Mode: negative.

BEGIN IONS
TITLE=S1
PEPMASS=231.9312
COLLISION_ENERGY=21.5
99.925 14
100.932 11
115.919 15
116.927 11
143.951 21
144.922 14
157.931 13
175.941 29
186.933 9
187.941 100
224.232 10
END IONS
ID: Reads as inorganic or metal-containing ion. Confidence 0.80. RT 21.0 min.

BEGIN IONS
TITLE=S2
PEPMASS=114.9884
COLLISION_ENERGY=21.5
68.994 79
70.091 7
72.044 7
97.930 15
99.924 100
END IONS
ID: Reads as inorganic or metal-containing ion. A better scan would help confirm this. Confidence 0.78. The spectrum may be mixed. RT 21.0 min.

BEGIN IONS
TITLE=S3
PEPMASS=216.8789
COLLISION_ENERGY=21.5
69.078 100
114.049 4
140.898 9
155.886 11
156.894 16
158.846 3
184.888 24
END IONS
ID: Reads as inorganic or metal-containing ion. Confidence 0.80. RT 21.0 min.

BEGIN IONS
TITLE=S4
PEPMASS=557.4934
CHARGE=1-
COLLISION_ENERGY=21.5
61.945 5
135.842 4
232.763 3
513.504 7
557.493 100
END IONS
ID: Best ion formula, uncertain: C37H65O3-. RT 21.0 min.

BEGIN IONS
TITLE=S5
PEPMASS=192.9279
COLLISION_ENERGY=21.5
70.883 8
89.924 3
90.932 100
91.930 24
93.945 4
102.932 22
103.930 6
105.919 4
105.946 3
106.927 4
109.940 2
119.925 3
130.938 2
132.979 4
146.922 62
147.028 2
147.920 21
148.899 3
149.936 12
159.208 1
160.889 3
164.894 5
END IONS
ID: Reads as inorganic or metal-containing ion. Confidence 0.80. RT 21.0 min.

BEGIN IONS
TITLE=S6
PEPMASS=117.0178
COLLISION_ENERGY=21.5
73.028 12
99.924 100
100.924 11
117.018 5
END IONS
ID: Reads as inorganic or metal-containing ion. Confidence 0.80. The spectrum may be mixed. RT 21.0 min.

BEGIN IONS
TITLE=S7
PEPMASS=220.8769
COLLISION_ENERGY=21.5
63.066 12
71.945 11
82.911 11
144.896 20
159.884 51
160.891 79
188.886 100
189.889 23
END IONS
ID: Reads as inorganic or metal-containing ion. Confidence 0.80. RT 21.0 min.

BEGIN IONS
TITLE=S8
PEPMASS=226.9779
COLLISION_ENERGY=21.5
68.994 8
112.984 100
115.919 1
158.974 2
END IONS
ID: Reads as inorganic or metal-containing ion. A better scan would help confirm this. Confidence 0.77. RT 21.0 min.

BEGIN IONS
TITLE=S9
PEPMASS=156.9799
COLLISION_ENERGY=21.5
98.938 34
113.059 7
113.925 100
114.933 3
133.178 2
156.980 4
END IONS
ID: Reads as inorganic or metal-containing ion. Confidence 0.80. RT 21.0 min.

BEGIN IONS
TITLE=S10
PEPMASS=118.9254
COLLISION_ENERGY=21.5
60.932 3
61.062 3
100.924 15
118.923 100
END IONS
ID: Reads as inorganic or metal-containing ion. A better scan would help confirm this. Confidence 0.78. The spectrum may be mixed. RT 21.0 min.

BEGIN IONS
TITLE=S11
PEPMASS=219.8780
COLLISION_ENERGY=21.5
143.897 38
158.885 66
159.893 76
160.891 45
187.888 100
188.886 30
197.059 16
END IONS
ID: Reads as inorganic or metal-containing ion. Confidence 0.80. RT 21.0 min.

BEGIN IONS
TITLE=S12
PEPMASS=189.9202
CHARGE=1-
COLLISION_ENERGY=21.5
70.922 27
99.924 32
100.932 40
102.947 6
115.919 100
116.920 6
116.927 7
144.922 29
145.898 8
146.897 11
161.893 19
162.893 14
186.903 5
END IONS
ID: Reads as inorganic or metal-containing ion. Confidence 0.80. RT 21.0 min.

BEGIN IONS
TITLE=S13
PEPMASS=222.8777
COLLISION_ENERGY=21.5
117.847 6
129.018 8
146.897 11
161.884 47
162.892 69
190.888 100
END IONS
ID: Reads as inorganic or metal-containing ion. Confidence 0.80. RT 21.0 min.

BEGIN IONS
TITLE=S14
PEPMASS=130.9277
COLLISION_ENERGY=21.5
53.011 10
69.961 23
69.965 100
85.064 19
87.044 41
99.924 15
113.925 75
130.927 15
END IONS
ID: Reads as inorganic or metal-containing ion. Confidence 0.80. The spectrum may be mixed. RT 21.0 min.

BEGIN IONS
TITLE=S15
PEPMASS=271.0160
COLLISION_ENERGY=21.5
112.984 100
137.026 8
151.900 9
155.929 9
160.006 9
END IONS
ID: Reads as inorganic or metal-containing ion. Confidence 0.65. RT 21.0 min.

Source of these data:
Organism or sample type: Solanum lycopersicum
Mass spectrometer: Thermo Q Exactive Plus Orbitrap
Sample metadata: strain: Moneymaker; treatment: hypoxia (48 h waterlogging); material: roots; method: C30 reversed phase, negative mode; extract: isopropanol/chloroform/methanol lipid extraction
Study: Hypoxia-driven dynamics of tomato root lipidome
